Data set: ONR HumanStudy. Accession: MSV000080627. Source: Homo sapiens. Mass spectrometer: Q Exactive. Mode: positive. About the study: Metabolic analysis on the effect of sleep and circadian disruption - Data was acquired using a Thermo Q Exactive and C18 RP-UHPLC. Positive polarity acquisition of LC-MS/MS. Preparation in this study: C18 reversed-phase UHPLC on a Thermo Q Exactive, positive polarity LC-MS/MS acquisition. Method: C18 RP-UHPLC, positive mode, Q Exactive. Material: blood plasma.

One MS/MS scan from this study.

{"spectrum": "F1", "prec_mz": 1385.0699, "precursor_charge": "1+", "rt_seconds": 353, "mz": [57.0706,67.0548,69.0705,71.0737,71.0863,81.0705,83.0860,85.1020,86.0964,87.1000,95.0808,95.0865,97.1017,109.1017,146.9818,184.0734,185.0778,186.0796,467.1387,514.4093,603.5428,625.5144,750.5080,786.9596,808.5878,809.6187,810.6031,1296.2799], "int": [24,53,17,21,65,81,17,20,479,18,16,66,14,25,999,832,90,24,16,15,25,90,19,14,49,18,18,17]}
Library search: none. No confident formula. By mass alone: 95.0865 C7H11+, 86.0964 C5H12N+, 81.0705 C6H9+, 71.0863 C5H11+, 67.0548 C5H7+.
